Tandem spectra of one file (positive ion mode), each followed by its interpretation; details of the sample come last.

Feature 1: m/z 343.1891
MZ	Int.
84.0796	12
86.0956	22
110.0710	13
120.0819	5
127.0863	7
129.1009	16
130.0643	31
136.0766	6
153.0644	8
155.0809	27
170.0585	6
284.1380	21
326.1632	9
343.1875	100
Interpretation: Small ions: 130.0643 C9H8N+, 86.0956 C5H12N+, 84.0796 C5H10N+. RT 40 s.

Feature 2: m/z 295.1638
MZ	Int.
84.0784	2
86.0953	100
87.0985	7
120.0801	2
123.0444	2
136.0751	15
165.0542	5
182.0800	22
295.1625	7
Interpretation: Tentatively H-Leu-Tyr-OH, CC(C)CC(N)C(=O)NC(Cc1ccc(O)cc1)C(=O)O or a related isomer (C15H22N2O4, [M+H]+). Likely class: Carboxylic acids and derivatives. RT 45 s.
Fragment ions: 295.1625 = C15H23N2O4+ precursor; 182.0800 = C9H12NO3+; 165.0542 = C9H9O3+; 136.0751 = C8H10NO+; 86.0953 = C5H12N+
Chance of each structure for C15H22N2O4 [M+H]+: H-Leu-Tyr-OH, CC(C)CC(N)C(=O)NC(Cc1ccc(O)cc1)C(=O)O: 65%; Ile-Tyr, CCC(C)C(N)C(=O)NC(Cc1ccc(O)cc1)C(=O)O: 11%; other: 24%

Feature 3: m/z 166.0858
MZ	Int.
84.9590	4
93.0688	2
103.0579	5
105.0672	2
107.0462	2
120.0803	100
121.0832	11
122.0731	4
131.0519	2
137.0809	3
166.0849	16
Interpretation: The ion is C9H12NO2+. A better scan would help confirm this. RT 48 s.

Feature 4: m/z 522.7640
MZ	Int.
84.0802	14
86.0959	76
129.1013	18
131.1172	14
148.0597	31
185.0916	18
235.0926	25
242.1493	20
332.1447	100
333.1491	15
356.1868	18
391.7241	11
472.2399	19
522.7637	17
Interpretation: Small ions: 86.0959 C5H12N+, 84.0802 C5H10N+. RT 75 s.

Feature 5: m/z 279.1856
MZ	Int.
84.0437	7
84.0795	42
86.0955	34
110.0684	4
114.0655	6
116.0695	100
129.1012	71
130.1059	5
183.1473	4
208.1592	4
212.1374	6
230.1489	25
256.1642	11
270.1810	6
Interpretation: Small ions: 116.0695 C5H10NO2+, 86.0955 C5H12N+, 84.0795 C5H10N+. RT 80 s.

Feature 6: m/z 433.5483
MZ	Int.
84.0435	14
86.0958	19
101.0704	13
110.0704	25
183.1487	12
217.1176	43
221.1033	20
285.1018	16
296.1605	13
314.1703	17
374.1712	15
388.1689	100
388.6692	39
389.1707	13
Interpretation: Small ions: 101.0704 C4H9N2O+, 86.0958 C5H12N+, 84.0435 C4H6NO+. RT 82 s.

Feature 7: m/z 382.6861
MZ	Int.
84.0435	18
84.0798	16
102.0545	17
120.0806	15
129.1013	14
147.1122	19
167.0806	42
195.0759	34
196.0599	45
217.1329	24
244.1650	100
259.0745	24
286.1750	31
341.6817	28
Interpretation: Small ions: 102.0545 C4H8NO2+, 84.0798 C5H10N+, 84.0435 C4H6NO+. RT 86 s.

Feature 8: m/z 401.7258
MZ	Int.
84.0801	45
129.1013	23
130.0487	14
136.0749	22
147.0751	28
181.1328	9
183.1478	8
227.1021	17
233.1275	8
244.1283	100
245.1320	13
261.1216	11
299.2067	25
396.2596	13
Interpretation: Small ions: 147.0751 C5H11N2O3+, 130.0487 C5H8NO3+, 84.0801 C5H10N+. RT 87 s.

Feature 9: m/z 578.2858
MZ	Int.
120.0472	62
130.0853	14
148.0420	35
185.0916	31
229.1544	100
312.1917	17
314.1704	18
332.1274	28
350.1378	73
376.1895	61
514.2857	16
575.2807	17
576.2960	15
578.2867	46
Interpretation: C24H44N5O9S+; most likely C24H43N5O9S as [M+H]+. No structure assigned. RT 88 s.
Fragment ions: 578.2867 = C24H44N5O9S+ precursor; 350.1378 = C13H24N3O6S+; 229.1544 = C11H21N2O3+; 185.0916 = C8H13N2O3+; 148.0420 = C5H10NO2S+; 130.0853 = C6H12NO2+; 120.0472 = C4H10NOS+
Chance of each structure for C24H43N5O9S [M+H]+: CC(C)CC(NC(=O)C1CCCN1C(=O)C(CCS(C)=O)NC(=O)C(NC(=O)C(N)C(C)O)C(C)O)C(=O)O (in silico): 7%; CCC(C)C(NC(=O)C1CCCN1C(=O)C(CCS(C)=O)NC(=O)C(NC(=O)C(N)C(C)O)C(C)O)C(=O)O (in silico): 3%; other: 90%

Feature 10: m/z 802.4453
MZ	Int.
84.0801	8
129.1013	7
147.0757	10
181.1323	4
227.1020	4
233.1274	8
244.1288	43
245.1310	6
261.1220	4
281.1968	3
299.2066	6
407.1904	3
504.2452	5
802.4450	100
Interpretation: Tentatively CC(NC(=O)C(N)CCCCN)C(=O)NC(C(=O)N1CCCC1C(=O)NC(Cc1ccc(O)cc1)C(=O)N1CCCC1C(=O)NC(CCC(N)=O)C(=O)O)C(C)C or a related isomer (C38H59N9O10, [M+H]+). RT 90 s.
Fragment ions: 802.4450 = C38H60N9O10+ precursor; 299.2066 = C14H27N4O3+; 281.1968 = C14H25N4O2+; 261.1220 = C14H17N2O3+; 233.1274 = C13H17N2O2+; 181.1323 = C10H17N2O+; 147.0757 = C5H11N2O3+; 129.1013 = C6H13N2O+; 84.0801 = C5H10N+
Chance of each structure for C38H59N9O10 [M+H]+: CC(NC(=O)C(N)CCCCN)C(=O)NC(C(=O)N1CCCC1C(=O)NC(Cc1ccc(O)cc1)C(=O)N1CCCC1C(=O)NC(CCC(N)=O)C(=O)O)C(C)C: 56%; other: 44%

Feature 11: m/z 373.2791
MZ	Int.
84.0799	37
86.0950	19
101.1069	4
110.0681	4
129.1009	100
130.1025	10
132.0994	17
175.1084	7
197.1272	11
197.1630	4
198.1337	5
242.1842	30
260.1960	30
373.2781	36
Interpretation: Tentatively Lys-Ile-Leu, CCC(C)C(NC(=O)C(N)CCCCN)C(=O)NC(CC(C)C)C(=O)O or a related isomer (C18H36N4O4, [M+H]+). Likely class: Polypeptides. RT 92 s.
Fragment ions: 373.2781 = C18H37N4O4+ precursor; 260.1960 = C12H26N3O3+; 242.1842 = C12H24N3O2+; 197.1630 = C11H21N2O+; 197.1272 = C10H17N2O2+; 129.1009 = C6H13N2O+; 101.1069 = C5H13N2+; 86.0950 = C5H12N+; 84.0799 = C5H10N+

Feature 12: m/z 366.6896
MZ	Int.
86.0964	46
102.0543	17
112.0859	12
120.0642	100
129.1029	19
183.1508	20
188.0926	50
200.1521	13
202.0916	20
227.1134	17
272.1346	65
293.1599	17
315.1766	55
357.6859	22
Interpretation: Small ions: 120.0642 C4H10NO3+, 102.0543 C4H8NO2+, 86.0964 C5H12N+. RT 105 s.

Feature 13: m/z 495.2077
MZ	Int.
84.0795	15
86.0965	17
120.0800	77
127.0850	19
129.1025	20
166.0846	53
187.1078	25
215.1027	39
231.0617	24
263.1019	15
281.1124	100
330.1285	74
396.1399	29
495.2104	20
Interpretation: Ion formula probably C22H31N4O9+. RT 110 s.
Fragment ions: 495.2104 = C22H31N4O9+ precursor; 396.1399 = C17H22N3O8+; 330.1285 = C13H20N3O7+; 281.1124 = C13H17N2O5+; 263.1019 = C13H15N2O4+; 231.0617 = C8H11N2O6+; 215.1027 = C9H15N2O4+; 187.1078 = C8H15N2O3+; 166.0846 = C9H12NO2+; 129.1025 = C6H13N2O+; 127.0850 = C6H11N2O+; 86.0965 = C5H12N+; 84.0795 = C5H10N+

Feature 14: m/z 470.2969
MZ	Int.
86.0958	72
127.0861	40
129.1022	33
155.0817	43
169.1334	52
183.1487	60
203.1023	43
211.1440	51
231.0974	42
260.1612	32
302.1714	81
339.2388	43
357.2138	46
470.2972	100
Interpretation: C22H40N5O6+; most likely C22H39N5O6 as [M+H]+. No structure assigned. Likely class: Polypeptides. RT 125 s.
Fragment ions: 470.2972 = C22H40N5O6+ precursor; 231.0974 = C9H15N2O5+; 211.1440 = C11H19N2O2+; 203.1023 = C8H15N2O4+; 183.1487 = C10H19N2O+; 169.1334 = C9H17N2O+; 155.0817 = C7H11N2O2+; 129.1022 = C6H13N2O+; 127.0861 = C6H11N2O+; 86.0958 = C5H12N+

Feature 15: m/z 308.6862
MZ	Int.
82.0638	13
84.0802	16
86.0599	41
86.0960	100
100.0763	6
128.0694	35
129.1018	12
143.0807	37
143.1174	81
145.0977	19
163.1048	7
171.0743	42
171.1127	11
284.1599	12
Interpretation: Small ions: 100.0763 C5H10NO+, 86.0960 C5H12N+, 86.0599 C4H8NO+, 84.0802 C5H10N+. RT 127 s.

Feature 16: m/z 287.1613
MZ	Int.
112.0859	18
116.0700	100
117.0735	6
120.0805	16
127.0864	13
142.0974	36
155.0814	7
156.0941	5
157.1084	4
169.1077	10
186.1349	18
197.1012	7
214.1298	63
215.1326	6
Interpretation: Small ions: 116.0700 C5H10NO2+. RT 130 s.

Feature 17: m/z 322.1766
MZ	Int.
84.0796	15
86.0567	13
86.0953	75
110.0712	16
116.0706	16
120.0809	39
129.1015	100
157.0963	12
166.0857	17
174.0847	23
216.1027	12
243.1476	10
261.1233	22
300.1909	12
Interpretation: C16H24N3O4+; most likely C16H23N3O4 as [M+H]+. No structure assigned. RT 133 s.
Fragment ions: 261.1233 = C14H17N2O3+; 243.1476 = C15H19N2O+; 166.0857 = C9H12NO2+; 157.0963 = C7H13N2O2+; 129.1015 = C6H13N2O+; 116.0706 = C5H10NO2+; 110.0712 = C5H8N3+; 86.0953 = C5H12N+; 84.0796 = C5H10N+

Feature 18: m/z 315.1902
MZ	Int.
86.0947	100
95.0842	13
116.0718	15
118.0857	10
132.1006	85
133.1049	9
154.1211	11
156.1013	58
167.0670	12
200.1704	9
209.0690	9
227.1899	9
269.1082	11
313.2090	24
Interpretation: Ion formula probably C15H27N2O5+. RT 183 s.
Fragment ions: 156.1013 = C8H14NO2+; 154.1211 = C9H16NO+; 132.1006 = C6H14NO2+; 118.0857 = C5H12NO2+; 95.0842 = C7H11+; 86.0947 = C5H12N+

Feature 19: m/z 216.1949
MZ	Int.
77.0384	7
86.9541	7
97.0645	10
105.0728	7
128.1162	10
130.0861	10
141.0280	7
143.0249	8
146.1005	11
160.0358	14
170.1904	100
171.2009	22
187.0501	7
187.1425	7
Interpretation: C12H26NO2+; most likely C12H25NO2 as [M+H]+. No structure assigned. Likely class: Carboxylic acids and derivatives. RT 184 s.
Fragment ions: 170.1904 = C11H24N+; 130.0861 = C6H12NO2+; 97.0645 = C6H9O+; 77.0384 = C6H5+

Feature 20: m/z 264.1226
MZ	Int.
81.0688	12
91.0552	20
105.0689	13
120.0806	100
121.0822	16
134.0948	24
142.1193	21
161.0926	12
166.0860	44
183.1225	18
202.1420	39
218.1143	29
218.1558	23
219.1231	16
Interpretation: C14H18NO4+; most likely C14H17NO4 as [M+H]+. No structure assigned. RT 192 s.

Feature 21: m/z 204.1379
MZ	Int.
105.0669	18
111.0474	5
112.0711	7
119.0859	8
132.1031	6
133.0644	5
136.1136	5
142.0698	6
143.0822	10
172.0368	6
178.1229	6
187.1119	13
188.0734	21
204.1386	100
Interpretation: C13H18NO+; most likely C13H17NO as [M+H]+. No structure assigned. RT 194 s.

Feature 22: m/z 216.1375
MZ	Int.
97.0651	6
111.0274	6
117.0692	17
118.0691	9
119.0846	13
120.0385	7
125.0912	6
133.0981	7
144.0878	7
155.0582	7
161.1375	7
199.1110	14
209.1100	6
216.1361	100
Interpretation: Ion formula probably C14H18NO+. RT 200 s.

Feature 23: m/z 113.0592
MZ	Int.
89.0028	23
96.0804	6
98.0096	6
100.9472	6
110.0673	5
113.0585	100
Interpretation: The ion is C6H9O2+. May be an in-source fragment. RT 204 s.

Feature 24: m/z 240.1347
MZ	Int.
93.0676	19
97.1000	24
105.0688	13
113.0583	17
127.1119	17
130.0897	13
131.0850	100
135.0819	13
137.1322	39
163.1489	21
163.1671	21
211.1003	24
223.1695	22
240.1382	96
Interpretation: Small ions: 137.1322 C10H17+, 131.0850 C10H11+, 127.1119 C8H15O+, 105.0688 C8H9+, 97.1000 C7H13+. Candidate ion formulas, none certain: C11H18N3O3+ (score 0.12, explains 49%). RT 210 s.

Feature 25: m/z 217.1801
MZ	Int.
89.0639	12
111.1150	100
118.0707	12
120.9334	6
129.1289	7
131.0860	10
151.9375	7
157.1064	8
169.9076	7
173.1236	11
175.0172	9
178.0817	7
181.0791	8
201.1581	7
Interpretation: Ion formula probably C12H25O3+. RT 234 s.
Fragment ions: 111.1150 = C8H15+
Chance of each structure for C12H24O3 [M+H]+: CC(C)C(=O)OCC(C)(C)C(O)C(C)C: 13%; 5-ethyl-2-(2-methoxyethyl)-4-propyl-1,3-dioxane, CCCC1OC(CCOC)OCC1CC: 3%; other: 84%

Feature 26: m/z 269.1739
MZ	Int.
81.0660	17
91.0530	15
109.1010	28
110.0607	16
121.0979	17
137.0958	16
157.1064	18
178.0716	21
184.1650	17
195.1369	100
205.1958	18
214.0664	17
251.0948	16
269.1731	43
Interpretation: C15H25O4+; most likely C15H24O4 as [M+H]+. No structure assigned. Much of the strong signal is not assigned to this ion. RT 241 s.

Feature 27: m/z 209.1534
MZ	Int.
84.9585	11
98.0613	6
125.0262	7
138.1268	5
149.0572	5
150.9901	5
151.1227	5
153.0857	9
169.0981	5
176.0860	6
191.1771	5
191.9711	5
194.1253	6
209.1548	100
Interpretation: Small ions: 151.1227 C9H15N2+, 138.1268 C9H16N+. RT 245 s.

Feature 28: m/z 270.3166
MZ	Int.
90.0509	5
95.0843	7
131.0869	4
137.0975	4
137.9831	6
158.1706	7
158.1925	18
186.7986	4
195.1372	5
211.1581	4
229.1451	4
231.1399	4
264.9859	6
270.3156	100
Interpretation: The ion is C18H40N+. A better scan would help confirm this. RT 246 s.

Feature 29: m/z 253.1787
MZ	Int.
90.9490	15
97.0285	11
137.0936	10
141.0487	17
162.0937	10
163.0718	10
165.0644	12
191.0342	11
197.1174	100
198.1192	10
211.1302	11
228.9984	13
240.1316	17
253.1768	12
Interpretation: Ion formula probably C15H25O3+. RT 248 s.
Fragment ions: 253.1768 = C15H25O3+ precursor; 211.1302 = C12H19O3+; 197.1174 = C11H17O3+; 97.0285 = C5H5O2+

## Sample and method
Study organism: Homo sapiens
Instrument: maXis
Setting: aerobic
Extract: SPE, 100% methanol elution
Strain: Streptococcus sp. ACS2
Medium: reinforced clostridial medium
Method: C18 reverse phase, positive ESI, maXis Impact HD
Material: culture supernatant
Dataset: HMP cultures full set
MassIVE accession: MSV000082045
